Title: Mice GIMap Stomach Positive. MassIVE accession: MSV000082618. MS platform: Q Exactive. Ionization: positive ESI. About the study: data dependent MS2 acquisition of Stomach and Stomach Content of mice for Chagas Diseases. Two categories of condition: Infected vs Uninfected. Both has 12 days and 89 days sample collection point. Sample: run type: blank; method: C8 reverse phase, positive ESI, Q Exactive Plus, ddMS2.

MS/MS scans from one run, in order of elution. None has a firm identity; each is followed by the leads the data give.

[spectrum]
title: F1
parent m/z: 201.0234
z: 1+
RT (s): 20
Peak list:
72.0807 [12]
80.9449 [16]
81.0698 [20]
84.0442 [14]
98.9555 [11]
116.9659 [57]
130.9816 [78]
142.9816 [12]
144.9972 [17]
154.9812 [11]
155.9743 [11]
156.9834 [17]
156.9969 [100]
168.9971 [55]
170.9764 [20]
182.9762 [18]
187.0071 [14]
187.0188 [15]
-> Precursor loses CH4O to 168.9971, C2H6O to 154.9812. Small ions: 81.0698 C6H9+. No formula scored well. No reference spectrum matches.

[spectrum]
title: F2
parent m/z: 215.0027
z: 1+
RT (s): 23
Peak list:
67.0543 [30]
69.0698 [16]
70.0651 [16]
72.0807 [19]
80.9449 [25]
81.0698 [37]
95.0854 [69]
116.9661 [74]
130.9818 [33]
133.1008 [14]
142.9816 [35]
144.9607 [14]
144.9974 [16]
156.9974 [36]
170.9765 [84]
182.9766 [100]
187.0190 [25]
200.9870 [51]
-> Precursor loses CH4O to 182.9766. No formula scored well. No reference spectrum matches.

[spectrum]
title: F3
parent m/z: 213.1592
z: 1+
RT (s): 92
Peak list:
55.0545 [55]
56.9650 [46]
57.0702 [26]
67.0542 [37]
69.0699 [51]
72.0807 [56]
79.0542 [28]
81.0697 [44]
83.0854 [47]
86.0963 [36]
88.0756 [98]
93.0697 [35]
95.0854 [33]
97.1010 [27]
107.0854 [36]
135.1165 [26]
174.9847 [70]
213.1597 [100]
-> Ion formula probably C11H21N2O2+. (p = 0.55)

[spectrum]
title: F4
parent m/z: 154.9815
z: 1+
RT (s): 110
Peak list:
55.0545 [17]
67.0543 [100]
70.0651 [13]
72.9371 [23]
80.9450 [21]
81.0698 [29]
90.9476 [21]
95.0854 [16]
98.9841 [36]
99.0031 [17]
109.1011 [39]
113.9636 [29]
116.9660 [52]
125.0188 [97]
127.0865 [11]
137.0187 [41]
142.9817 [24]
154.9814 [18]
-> No formula scored well. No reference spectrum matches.

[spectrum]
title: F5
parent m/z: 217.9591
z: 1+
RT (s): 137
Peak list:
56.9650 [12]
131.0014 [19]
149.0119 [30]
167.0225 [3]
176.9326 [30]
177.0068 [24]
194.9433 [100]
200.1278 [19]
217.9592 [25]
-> Probably not a sample metabolite as such: salt cluster ion, C4H7NO3NaK2+. (p = 0.97)

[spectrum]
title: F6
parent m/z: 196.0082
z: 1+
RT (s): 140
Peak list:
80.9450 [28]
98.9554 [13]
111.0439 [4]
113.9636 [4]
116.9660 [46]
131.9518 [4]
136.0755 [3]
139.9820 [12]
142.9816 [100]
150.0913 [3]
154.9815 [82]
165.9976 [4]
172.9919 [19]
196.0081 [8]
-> Likely inorganic or metal-containing ion. (p = 0.80)

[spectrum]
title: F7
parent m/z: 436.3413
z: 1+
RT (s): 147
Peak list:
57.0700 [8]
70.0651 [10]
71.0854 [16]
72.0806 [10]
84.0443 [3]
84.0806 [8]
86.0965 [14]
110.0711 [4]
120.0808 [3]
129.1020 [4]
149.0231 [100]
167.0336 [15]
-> C26H46NO4+; most likely C26H42O4 as [M+NH4]+. No structure assigned. Likely class: Benzene and substituted derivatives. (p = 0.89).
Ranked candidates for C26H42O4 [M+NH4]+: Dinonyl phthalate, CCCCCCCCCOC(=O)c1ccccc1C(=O)OCCCCCCCCC, p=11%; Octyl decyl phthalate, CCCCCCCCCCOC(=O)c1ccccc1C(=O)OCCCCCCCC, p=5%; 1-O-heptyl 2-O-undecyl benzene-1,2-dicarboxylate, CCCCCCCCCCCOC(=O)c1ccccc1C(=O)OCCCCCCC, p=4%; bis(2-ethylheptyl) benzene-1,2-dicarboxylate, CCCCCC(CC)COC(=O)c1ccccc1C(=O)OCC(CC)CCCCC, p=3%; none of these, p=77%

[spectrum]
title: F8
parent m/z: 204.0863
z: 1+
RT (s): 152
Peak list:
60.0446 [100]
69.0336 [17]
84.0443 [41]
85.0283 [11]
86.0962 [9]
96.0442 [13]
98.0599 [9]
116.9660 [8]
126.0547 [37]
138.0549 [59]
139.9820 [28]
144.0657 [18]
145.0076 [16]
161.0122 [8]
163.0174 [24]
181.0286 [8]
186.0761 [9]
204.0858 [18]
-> Precursor loses C2H4O2 to 144.0657. Likely N-acetylglucosamine, CC(=O)NC1C(O)OC(CO)C(O)C1O or a close isomer (C8H15NO6, [M+H-H2O]+). Likely class: Organooxygen compounds. (p = 0.75).
Ranked candidates: N-acetylglucosamine, CC(=O)NC1C(O)OC(CO)C(O)C1O as [M+H-H2O]+, p=28%; N-Acetyl-glucopyranosylamine, CC(=O)NC1OC(CO)C(O)C(O)C1O as [M+H-H2O]+, p=10%; CC1=NC2C(O1)OC(CO)C(O)C2O as [M+H]+, p=4%; none of these, p=58%

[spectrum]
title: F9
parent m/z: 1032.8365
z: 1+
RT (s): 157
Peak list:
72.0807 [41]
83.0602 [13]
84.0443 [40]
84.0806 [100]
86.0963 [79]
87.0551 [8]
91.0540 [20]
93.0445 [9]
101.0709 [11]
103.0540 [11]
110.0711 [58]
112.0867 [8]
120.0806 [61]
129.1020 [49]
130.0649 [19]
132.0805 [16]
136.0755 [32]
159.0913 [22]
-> Small ions: 136.0755 C8H10NO+, 129.1020 C6H13N2O+, 120.0806 C8H10N+, 110.0711 C5H8N3+, 86.0963 C5H12N+, 84.0806 C5H10N+, 84.0443 C4H6NO+, 72.0807 C4H10N+. No formula scored well. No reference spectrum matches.

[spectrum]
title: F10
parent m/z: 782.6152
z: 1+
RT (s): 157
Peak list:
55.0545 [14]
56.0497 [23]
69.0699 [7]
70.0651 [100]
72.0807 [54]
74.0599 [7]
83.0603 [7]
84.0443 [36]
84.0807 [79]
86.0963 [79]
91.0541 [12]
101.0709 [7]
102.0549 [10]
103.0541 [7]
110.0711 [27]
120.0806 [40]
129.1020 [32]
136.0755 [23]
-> Small ions: 129.1020 C6H13N2O+, 120.0806 C8H10N+, 110.0711 C5H8N3+, 86.0963 C5H12N+, 84.0807 C5H10N+, 84.0443 C4H6NO+, 72.0807 C4H10N+, 70.0651 C4H8N+. No formula scored well. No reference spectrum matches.

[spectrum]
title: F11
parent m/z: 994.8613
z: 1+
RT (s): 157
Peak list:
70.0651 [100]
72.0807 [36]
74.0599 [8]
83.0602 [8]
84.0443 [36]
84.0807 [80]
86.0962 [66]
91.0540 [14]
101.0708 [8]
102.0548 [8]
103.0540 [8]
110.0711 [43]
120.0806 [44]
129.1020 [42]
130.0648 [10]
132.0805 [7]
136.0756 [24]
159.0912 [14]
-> Small ions: 129.1020 C6H13N2O+, 120.0806 C8H10N+, 110.0711 C5H8N3+, 86.0962 C5H12N+, 84.0807 C5H10N+, 84.0443 C4H6NO+, 72.0807 C4H10N+, 70.0651 C4H8N+. No formula scored well. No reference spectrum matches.

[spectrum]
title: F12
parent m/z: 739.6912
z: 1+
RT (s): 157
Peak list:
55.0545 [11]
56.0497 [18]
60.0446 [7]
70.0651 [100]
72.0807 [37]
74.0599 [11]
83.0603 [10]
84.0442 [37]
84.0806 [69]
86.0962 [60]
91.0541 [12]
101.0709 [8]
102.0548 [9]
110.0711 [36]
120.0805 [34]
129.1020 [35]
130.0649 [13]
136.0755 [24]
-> Small ions: 129.1020 C6H13N2O+, 120.0805 C8H10N+, 86.0962 C5H12N+, 84.0806 C5H10N+, 84.0442 C4H6NO+, 72.0807 C4H10N+, 70.0651 C4H8N+. Candidate ion formulas, none certain: C45H91N2O5+ 0.60. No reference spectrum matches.

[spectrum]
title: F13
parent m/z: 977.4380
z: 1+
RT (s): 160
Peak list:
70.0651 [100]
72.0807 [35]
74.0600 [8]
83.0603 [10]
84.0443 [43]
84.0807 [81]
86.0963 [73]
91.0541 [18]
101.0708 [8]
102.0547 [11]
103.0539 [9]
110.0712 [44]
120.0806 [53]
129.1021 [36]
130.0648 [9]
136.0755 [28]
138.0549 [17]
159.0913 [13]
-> Small ions: 129.1021 C6H13N2O+, 120.0806 C8H10N+, 110.0712 C5H8N3+, 86.0963 C5H12N+, 84.0807 C5H10N+, 84.0443 C4H6NO+, 72.0807 C4H10N+, 70.0651 C4H8N+. No formula scored well. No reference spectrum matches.

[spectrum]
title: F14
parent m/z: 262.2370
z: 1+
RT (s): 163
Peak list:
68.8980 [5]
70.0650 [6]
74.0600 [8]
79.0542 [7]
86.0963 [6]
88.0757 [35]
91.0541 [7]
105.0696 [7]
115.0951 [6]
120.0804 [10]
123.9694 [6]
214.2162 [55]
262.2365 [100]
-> Ion formula probably C14H32NO3+. (p = 0.55).
Ranked candidates for C14H28O3 [M+NH4]+: 13-methoxytridecanoic acid, COCCCCCCCCCCCCC(=O)O, p=4%; methyl 13-hydroxytridecanoate, COC(=O)CCCCCCCCCCCCO, p=3%; 14-hydroxytetradecanoate, O=C(O)CCCCCCCCCCCCCO, p=3%; none of these, p=90%

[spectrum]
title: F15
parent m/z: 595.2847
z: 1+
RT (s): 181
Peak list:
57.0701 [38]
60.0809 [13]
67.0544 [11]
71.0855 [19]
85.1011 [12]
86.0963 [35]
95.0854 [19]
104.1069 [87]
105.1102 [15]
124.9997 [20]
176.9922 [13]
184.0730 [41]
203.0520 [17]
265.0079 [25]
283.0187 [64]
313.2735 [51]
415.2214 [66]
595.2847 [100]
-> Precursor loses C6H12O6 to 415.2214. Small ions: 104.1069 C5H14NO+, 95.0854 C7H11+, 86.0963 C5H12N+, 85.1011 C6H13+, 71.0855 C5H11+, 67.0544 C5H7+, 60.0809 C3H10N+, 57.0701 C4H9+. No formula scored well. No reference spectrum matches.

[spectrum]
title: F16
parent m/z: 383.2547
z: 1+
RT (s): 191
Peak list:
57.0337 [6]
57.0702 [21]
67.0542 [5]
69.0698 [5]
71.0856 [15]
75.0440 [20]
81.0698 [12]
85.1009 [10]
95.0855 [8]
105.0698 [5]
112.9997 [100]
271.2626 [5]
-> Small ions: 95.0855 C7H11+, 85.1009 C6H13+, 81.0698 C6H9+, 75.0440 C3H7O2+, 71.0856 C5H11+, 67.0542 C5H7+, 57.0702 C4H9+, 57.0337 C3H5O+. Candidate ion formulas, none certain: C18H40O6P+ 0.25; C23H36NaO3+ 0.09. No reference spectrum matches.

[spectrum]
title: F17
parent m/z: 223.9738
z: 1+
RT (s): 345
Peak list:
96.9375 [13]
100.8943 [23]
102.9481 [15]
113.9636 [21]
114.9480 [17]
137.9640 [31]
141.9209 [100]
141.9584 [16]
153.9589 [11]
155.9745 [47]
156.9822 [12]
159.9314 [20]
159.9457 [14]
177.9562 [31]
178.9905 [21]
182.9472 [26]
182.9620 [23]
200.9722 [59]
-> Likely inorganic or metal-containing ion. (p = 0.65)
